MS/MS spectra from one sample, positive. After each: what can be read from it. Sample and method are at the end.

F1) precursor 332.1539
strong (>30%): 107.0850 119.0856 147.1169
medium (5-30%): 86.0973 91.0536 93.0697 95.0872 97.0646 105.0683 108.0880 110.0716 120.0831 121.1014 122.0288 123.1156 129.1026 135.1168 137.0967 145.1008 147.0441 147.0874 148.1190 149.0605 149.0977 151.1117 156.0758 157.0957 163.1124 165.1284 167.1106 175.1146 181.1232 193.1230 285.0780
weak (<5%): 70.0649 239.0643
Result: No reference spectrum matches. No formula scored well. Small ions: 163.1124 C11H15O+, 151.1117 C10H15O+, 147.1169 C11H15+, 145.1008 C11H13+, 137.0967 C9H13O+, 135.1168 C10H15+, 129.1026 C6H13N2O+, 121.1014 C9H13+, 119.0856 C9H11+, 107.0850 C8H11+, 93.0697 C7H9+, 91.0536 C7H7+. Retention 3.6 min.

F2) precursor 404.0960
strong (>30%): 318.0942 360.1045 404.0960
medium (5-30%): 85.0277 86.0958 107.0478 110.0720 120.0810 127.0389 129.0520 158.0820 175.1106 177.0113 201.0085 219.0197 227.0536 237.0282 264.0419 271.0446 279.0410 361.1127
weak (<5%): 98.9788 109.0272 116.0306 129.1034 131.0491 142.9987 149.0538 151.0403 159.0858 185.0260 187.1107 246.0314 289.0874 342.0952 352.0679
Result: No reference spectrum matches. No formula scored well. Mass differences fit CO2 to 360.1045, C3H2O3 to 318.0942. Small ions: 158.0820 C7H12NO3+, 127.0389 C6H7O3+, 120.0810 C8H10N+, 86.0958 C5H12N+, 85.0277 C4H5O2+. Retention 3.7 min.

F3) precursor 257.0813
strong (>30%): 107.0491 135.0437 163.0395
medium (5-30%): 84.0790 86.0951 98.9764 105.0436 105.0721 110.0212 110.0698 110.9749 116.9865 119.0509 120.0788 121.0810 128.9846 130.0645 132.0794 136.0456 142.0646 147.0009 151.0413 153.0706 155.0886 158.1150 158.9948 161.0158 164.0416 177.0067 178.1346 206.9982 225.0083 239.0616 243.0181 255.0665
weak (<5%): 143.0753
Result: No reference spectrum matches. No formula scored well. Small ions: 153.0706 C12H9+, 107.0491 C7H7O+. Retention 3.6 min.

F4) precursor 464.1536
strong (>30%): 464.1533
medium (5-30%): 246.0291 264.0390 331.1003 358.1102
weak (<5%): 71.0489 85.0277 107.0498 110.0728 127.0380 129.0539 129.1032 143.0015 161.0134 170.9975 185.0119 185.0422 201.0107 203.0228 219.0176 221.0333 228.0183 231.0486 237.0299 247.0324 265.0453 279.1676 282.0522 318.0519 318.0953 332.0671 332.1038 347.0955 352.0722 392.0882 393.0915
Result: Likely formula C20H27NO10 ([M+Na]+, ion C20H27NNaO10+). Another ion of the same compound would help confirm this. Confidence 0.77. Retention 3.3 min.
Assigned peaks: 464.1533: precursor | 358.1102: C13H21NNaO9+ (C7H6O lost) | 347.0955: C12H20NaO10+ (C8H7N lost) | 331.1003: C12H20NaO9+ (C8H7NO lost) | 318.0953: C14H17NNaO6+ (C6H10O4 lost) | 231.0486: C7H12NaO7+ | 185.0422: C6H10NaO5+ | 129.0539: C6H9O3+ | 107.0498: C7H7O+ | 85.0277: C4H5O2+ | 71.0489: C4H7O+

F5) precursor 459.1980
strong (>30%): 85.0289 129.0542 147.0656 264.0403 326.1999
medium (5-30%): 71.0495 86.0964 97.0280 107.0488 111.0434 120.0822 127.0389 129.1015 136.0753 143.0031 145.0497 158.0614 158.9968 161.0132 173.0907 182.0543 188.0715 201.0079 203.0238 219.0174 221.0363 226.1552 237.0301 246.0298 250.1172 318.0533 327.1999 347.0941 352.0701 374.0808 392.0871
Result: Ion formula probably C20H31N2O10+. Confidence 0.52. Retention 3.3 min.
Assigned peaks: 188.0715: C11H10NO2+ | 147.0656: C6H11O4+ | 145.0497: C6H9O4+ | 136.0753: C8H10NO+ | 129.1015: C6H13N2O+ | 129.0542: C6H9O3+ | 127.0389: C6H7O3+ | 111.0434: C6H7O2+ | 107.0488: C7H7O+ | 97.0280: C5H5O2+ | 86.0964: C5H12N+ | 85.0289: C4H5O2+ | 71.0495: C4H7O+
Candidates for C20H27NO10 [M+NH4]+, with the chance of each: N#CC(OC1OC(COC2CC(O)C(O)C(CO)O2)C(O)C(O)C1O)c1ccccc1: 15% | Mandelonitrile rutinoside, CC1OC(OCC2OC(OC(C#N)c3ccccc3)C(O)C(O)C2O)C(O)C(O)C1O: 7% | something else: 78%

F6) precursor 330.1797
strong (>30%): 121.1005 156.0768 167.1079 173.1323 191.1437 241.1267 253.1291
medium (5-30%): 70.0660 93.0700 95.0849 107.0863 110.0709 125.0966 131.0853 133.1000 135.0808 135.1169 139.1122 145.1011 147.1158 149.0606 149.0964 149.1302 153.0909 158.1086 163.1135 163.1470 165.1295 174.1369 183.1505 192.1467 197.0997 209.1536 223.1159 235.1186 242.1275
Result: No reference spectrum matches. No formula scored well. Small ions: 173.1323 C13H17+, 156.0768 C6H10N3O2+, 149.0964 C10H13O+, 145.1011 C11H13+, 139.1122 C9H15O+, 135.1169 C10H15+, 135.0808 C9H11O+, 131.0853 C10H11+, 125.0966 C8H13O+, 110.0709 C5H8N3+, 107.0863 C8H11+, 95.0849 C7H11+, 93.0700 C7H9+. Commonly read as 110.0709 (histidine immonium), though other structures fit. Retention 3.3 min.

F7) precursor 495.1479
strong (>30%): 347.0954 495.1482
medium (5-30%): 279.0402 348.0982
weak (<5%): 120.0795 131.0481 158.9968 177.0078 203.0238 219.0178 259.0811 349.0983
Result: Tentatively 1-O-Cinnamoyl-gentiobiose, O=C(C=Cc1ccccc1)OC1OC(COC2OC(CO)C(O)C(O)C2O)C(O)C(O)C1O or a related isomer (C21H28O12, [M+Na]+). Confidence 0.63. Retention 3.5 min.
Assigned peaks: 495.1482: precursor | 347.0954: C12H20NaO10+ (C9H8O2 lost) | 259.0811: C11H15O7+
Candidates for C21H28O12 [M+Na]+, with the chance of each: 1-O-Cinnamoyl-gentiobiose, O=C(C=Cc1ccccc1)OC1OC(COC2OC(CO)C(O)C(O)C2O)C(O)C(O)C1O: 63% | something else: 37%

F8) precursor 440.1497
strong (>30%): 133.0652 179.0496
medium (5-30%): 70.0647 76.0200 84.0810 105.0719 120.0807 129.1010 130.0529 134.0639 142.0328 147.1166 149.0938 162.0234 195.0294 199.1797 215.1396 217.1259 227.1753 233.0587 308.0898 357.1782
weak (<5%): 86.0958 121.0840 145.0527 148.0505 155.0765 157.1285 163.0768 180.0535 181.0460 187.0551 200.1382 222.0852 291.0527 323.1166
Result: Likely formula C19H25N3O7S ([M+H]+, ion C19H26N3O7S+). Confidence 0.82. Retention 3.4 min.
Assigned peaks: 323.1166: C13H23O7S+ (C6H3N3 lost) | 217.1259: C11H21O2S+ | 215.1396: C10H19N2O3+ | 195.0294: C9H7O5+ | 179.0496: C13H7O+ | 147.1166: C11H15+ | 142.0328: C6H8NOS+ | 134.0639: C5H12NOS+ | 133.0652: C9H9O+ | 130.0529: C8H6N2+• | 120.0807: C8H10N+ | 86.0958: C5H12N+ | 84.0810: C5H10N+ | 70.0647: C4H8N+
Candidates for C19H25N3O7S [M+H]+, with the chance of each: NC(CCC(=O)NC(CSCC=Cc1ccc(O)cc1)C(=O)NCC(=O)O)C(=O)O: 22% | O=C(O)CNC(=O)C(CS)NC(=O)CCC(NCC=Cc1ccc(O)cc1)C(=O)O (in silico): 14% | NC(CCC(=O)NC(CSC(CC=O)c1ccccc1)C(=O)NCC(=O)O)C(=O)O: 4% | something else: 60%

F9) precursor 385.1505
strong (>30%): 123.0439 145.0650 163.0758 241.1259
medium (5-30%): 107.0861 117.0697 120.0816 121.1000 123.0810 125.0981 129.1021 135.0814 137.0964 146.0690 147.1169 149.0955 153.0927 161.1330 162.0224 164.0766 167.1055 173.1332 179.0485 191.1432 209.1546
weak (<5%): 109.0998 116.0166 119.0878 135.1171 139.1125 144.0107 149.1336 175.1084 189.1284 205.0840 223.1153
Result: Likely formula C18H24O9 ([M+H]+, ion C18H25O9+). Confidence 0.74. Retention 3.4 min.
Assigned peaks: 209.1546: C13H21O2+ (C5H4O7 lost) | 191.1432: C13H19O+ (C5H6O8 lost) | 179.0485: C13H7O+ | 173.1332: C13H17+ | 163.0758: C10H11O2+ | 161.1330: C12H17+ | 149.0955: C10H13O+ | 147.1169: C11H15+ | 145.0650: C10H9O+ | 137.0964: C9H13O+ | 135.1171: C10H15+ | 135.0814: C9H11O+ | 123.0810: C8H11O+ | 123.0439: C7H7O2+ | 117.0697: C9H9+ | 107.0861: C8H11+

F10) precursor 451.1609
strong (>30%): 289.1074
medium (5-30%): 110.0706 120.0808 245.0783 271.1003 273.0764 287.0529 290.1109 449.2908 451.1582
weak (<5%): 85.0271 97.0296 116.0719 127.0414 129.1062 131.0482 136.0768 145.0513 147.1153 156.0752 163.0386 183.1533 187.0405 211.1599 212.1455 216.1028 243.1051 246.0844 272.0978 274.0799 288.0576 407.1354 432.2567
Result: Likely formula C20H28O10 ([M+Na]+, ion C20H28NaO10+). A better scan would help confirm this. Confidence 0.70. Retention 3.7 min.
Assigned peaks: 451.1582: precursor | 289.1074: C16H17O5+ (C4H11NaO5 lost) | 287.0529: C13H12NaO6+ (C7H16O4 lost) | 245.0783: C12H14NaO4+ | 131.0482: C9H7O+

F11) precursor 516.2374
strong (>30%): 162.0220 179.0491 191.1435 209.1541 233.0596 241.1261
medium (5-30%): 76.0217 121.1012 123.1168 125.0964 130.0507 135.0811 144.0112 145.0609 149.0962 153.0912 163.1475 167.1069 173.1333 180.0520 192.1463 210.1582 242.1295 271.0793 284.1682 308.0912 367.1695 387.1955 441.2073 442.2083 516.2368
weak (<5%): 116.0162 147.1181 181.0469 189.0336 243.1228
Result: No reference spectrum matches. No formula scored well. Small ions: 173.1333 C13H17+, 163.1475 C12H19+, 149.0962 C10H13O+, 145.0609 C5H9N2O3+, 135.0811 C9H11O+, 130.0507 C5H8NO3+, 125.0964 C8H13O+, 123.1168 C9H15+, 121.1012 C9H13+. Retention 3.6 min.

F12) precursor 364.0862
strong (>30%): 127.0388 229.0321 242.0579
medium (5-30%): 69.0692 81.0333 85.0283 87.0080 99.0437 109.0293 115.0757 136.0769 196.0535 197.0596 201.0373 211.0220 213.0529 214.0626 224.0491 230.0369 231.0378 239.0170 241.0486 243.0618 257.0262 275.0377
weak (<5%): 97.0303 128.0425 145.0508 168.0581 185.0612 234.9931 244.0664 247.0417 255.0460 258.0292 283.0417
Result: Ion formula probably C17H18NO6S+. Confidence 0.54. Retention 3.4 min.
Assigned peaks: 283.0417: C16H11O3S+ (CH7NO3 lost) | 275.0377: C14H11O4S+ (C3H7NO2 lost) | 257.0262: C14H9O3S+ (C3H9NO3 lost) | 247.0417: C13H11O3S+ (C4H7NO3 lost) | 242.0579: C14H10O4+• | 241.0486: C14H9O4+ (C3H9NO2S lost) | 229.0321: C13H9O2S+ (C4H9NO4 lost) | 214.0626: C13H10O3+• | 211.0220: C13H7OS+ (C4H11NO5 lost) | 201.0373: C12H9OS+ (C5H9NO5 lost) | 127.0388: C6H7O3+ | 115.0757: C6H11O2+ | 109.0293: C6H5O2+ | 99.0437: C5H7O2+ | 87.0080: C3H3O3+ | 85.0283: C4H5O2+ | 81.0333: C5H5O+ | 69.0692: C5H9+

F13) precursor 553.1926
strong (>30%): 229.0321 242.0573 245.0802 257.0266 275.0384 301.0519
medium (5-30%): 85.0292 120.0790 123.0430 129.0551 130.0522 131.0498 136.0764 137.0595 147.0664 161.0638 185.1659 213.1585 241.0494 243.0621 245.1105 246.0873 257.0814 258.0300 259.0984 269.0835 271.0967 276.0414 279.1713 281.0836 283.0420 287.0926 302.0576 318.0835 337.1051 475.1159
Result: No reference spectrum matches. No formula scored well. Small ions: 136.0764 C8H10NO+, 129.0551 C6H9O3+, 85.0292 C4H5O2+. Retention 3.5 min.

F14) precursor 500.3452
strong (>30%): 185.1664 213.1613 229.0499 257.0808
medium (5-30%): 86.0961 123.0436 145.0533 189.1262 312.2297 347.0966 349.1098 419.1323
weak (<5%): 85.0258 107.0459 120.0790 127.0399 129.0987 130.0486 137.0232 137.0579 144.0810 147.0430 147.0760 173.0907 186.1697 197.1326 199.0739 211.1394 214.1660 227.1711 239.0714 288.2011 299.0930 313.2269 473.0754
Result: Likely formula C24H45N5O6 ([M+H]+, ion C24H46N5O6+). A better scan would help confirm this. Confidence 0.86. Retention 3.7 min.
Assigned peaks: 257.0808: C15H13O4+ | 239.0714: C15H11O3+ | 147.0760: C5H11N2O3+ | 123.0436: C7H7O2+ | 86.0961: C5H12N+

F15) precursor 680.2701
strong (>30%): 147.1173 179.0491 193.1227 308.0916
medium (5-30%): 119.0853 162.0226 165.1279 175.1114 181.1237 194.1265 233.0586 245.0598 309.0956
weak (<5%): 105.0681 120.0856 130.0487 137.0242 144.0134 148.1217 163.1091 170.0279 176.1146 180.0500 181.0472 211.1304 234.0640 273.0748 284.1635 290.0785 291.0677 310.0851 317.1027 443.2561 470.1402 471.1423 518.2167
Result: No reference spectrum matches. No formula scored well. Small ions: 165.1279 C11H17O+, 147.1173 C11H15+, 119.0853 C9H11+. Retention 3.5 min.

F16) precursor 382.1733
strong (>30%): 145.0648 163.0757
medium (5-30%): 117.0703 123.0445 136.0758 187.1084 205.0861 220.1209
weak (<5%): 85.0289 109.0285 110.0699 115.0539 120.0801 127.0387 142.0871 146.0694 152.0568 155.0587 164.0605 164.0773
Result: Likely formula C16H23N5O6 ([M+H]+, ion C16H24N5O6+). A better scan would help confirm this. Confidence 0.83. Retention 3.3 min.
Assigned peaks: 205.0861: C12H13O3+ (C4H11N5O3 lost) | 187.1084: C8H15N2O3+ (C8H9N3O3 lost) | 163.0757: C10H11O2+ | 152.0568: C5H6N5O+ | 145.0648: C10H9O+ | 136.0758: C8H10NO+ | 123.0445: C7H7O2+ | 120.0801: C8H10N+ | 117.0703: C9H9+

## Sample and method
Source given for the study: food metagenome
Instrument: maXis
Material: food and beverage
Method: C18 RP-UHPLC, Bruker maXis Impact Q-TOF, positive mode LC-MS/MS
Extract: ethanol
Project: Global Foodomics dataset 3500
Accession: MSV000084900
